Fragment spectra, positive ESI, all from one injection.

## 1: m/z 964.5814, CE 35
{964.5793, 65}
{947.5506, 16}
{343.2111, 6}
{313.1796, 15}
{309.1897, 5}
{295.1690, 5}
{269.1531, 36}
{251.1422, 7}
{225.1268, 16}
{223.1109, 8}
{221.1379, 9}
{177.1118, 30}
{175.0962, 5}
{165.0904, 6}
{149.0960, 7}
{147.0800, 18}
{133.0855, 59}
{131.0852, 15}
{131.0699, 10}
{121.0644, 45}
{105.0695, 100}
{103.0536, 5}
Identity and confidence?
Small ions: 149.0960 C10H13O+, 131.0852 C10H11+, 131.0699 C6H11O3+, 121.0644 C8H9O+, 105.0695 C8H9+. RT 1.7 min.

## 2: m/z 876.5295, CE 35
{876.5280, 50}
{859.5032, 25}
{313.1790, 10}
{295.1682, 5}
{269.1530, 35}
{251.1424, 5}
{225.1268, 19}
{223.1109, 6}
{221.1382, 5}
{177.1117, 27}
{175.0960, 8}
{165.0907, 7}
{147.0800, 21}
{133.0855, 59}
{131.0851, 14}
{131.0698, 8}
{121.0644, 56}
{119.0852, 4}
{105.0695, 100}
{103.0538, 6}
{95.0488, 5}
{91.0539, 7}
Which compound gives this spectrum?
C44H78NO16+; most likely C44H74O16 as [M+NH4]+. No structure assigned. RT 1.7 min.
Structure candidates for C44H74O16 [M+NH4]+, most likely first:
OCCOCCOCCOCCOCCOCCOCCOCCOCCOCCOCCOCCOCCOCCOCCOc1ccc(CCc2ccccc2)cc1 (in silico), p=0.06
CC(c1ccccc1)c1ccc(OCCOCCOCCOCCOCCOCCOCCOCCOCCOCCOCCOCCOCCOCCOCCO)cc1 (in silico), p=0.04
none of these, p=0.90
Peak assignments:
876.5280: C44H78NO16+ (precursor)
859.5032: C44H75O16+ loss of NH3
313.1790: C20H25O3+
295.1682: C20H23O2+
269.1530: C18H21O2+
251.1424: C18H19O+
225.1268: C16H17O+
223.1109: C16H15O+
221.1382: C10H21O5+
177.1117: C8H17O4+
175.0960: C8H15O4+
165.0907: C10H13O2+
147.0800: C10H11O+
131.0851: C10H11+
131.0698: C6H11O3+
121.0644: C8H9O+
119.0852: C9H11+
105.0695: C8H9+
103.0538: C8H7+
95.0488: C6H7O+
91.0539: C7H7+

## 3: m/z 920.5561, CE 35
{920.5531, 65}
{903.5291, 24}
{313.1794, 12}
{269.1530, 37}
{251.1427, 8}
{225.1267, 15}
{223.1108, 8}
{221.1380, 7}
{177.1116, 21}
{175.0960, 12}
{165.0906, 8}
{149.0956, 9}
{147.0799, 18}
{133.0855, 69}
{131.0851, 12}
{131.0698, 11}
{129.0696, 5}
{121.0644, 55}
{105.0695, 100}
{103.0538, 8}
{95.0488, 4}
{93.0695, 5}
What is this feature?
Ion formula probably C46H82NO17+. RT 1.8 min.
Peak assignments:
920.5531: C46H82NO17+ (precursor)
903.5291: C46H79O17+ loss of NH3
313.1794: C20H25O3+
269.1530: C18H21O2+
251.1427: C18H19O+
225.1267: C16H17O+
223.1108: C16H15O+
221.1380: C10H21O5+
177.1116: C8H17O4+
175.0960: C8H15O4+
165.0906: C10H13O2+
149.0956: C10H13O+
147.0799: C10H11O+
131.0851: C10H11+
131.0698: C6H11O3+
129.0696: C10H9+
121.0644: C8H9O+
105.0695: C8H9+
103.0538: C8H7+
95.0488: C6H7O+
93.0695: C7H9+

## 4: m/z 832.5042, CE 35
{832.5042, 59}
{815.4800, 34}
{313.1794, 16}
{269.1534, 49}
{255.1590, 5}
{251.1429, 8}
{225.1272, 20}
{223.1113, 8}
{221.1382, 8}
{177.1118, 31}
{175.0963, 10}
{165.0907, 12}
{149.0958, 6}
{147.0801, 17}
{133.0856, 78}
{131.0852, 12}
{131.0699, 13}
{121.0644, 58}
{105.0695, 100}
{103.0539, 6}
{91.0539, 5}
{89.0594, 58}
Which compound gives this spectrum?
C42H74NO15+; most likely C42H70O15 as [M+NH4]+. No structure assigned. RT 1.8 min.
Peak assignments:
832.5042: C42H74NO15+ (precursor)
313.1794: C20H25O3+
269.1534: C18H21O2+
255.1590: C14H23O4+
251.1429: C18H19O+
225.1272: C16H17O+
223.1113: C16H15O+
221.1382: C10H21O5+
177.1118: C8H17O4+
175.0963: C8H15O4+
165.0907: C10H13O2+
149.0958: C10H13O+
147.0801: C10H11O+
131.0852: C10H11+
131.0699: C6H11O3+
121.0644: C8H9O+
105.0695: C8H9+
103.0539: C8H7+
91.0539: C7H7+
89.0594: C4H9O2+

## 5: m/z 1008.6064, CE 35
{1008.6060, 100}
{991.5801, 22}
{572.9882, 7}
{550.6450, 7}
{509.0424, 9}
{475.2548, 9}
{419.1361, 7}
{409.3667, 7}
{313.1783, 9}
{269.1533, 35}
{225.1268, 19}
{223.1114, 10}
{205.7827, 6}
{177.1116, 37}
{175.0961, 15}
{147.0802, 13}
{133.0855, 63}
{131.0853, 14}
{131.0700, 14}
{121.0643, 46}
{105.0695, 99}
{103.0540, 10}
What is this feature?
Precursor loses NH3 to 991.5801. Small ions: 131.0853 C10H11+, 131.0700 C6H11O3+, 121.0643 C8H9O+, 105.0695 C8H9+, 103.0540 C8H7+. RT 1.8 min.

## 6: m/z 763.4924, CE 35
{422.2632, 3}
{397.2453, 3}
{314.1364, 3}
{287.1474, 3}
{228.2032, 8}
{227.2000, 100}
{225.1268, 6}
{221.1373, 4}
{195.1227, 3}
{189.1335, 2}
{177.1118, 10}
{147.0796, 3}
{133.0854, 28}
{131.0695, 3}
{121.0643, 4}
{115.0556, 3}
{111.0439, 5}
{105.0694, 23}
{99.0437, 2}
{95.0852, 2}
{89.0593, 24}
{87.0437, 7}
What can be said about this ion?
Reads as multiply charged ion. Another ion of the same compound would help confirm this. RT 1.8 min.

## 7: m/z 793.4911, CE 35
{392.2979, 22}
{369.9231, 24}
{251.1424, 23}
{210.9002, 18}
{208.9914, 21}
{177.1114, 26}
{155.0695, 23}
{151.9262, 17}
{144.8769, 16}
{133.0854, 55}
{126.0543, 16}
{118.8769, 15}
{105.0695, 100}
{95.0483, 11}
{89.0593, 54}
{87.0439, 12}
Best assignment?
Small ions: 155.0695 C8H11O3+, 126.0543 C6H8NO2+, 105.0695 C8H9+, 89.0593 C4H9O2+, 87.0439 C4H7O2+. RT 1.8 min.

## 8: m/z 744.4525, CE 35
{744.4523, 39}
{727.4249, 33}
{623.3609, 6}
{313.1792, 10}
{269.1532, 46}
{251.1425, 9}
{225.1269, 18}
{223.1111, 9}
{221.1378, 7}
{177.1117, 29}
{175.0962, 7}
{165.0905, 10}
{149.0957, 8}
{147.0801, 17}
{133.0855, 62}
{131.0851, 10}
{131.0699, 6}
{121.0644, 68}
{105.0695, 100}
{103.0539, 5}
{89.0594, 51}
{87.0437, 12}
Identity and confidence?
C38H66NO13+; most likely C38H62O13 as [M+NH4]+. No structure assigned. RT 1.8 min.
Peak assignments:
744.4523: C38H66NO13+ (precursor)
727.4249: C38H63O13+ loss of NH3
623.3609: C30H55O13+
313.1792: C20H25O3+
269.1532: C18H21O2+
251.1425: C18H19O+
225.1269: C16H17O+
223.1111: C16H15O+
221.1378: C10H21O5+
177.1117: C8H17O4+
175.0962: C8H15O4+
165.0905: C10H13O2+
149.0957: C10H13O+
147.0801: C10H11O+
131.0851: C10H11+
131.0699: C6H11O3+
121.0644: C8H9O+
105.0695: C8H9+
103.0539: C8H7+
89.0594: C4H9O2+
87.0437: C4H7O2+

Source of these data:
Source: Homo sapiens
Acquired on: Obitrap ID-X Tribrid
Study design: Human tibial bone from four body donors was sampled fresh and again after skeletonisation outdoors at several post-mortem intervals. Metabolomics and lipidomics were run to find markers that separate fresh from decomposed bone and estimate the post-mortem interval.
Time: 219 days post-mortem
Method: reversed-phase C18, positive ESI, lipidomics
Clinical group: deceased body donor
Material: tibial bone
Decomposition stage: Skeletonised
Study: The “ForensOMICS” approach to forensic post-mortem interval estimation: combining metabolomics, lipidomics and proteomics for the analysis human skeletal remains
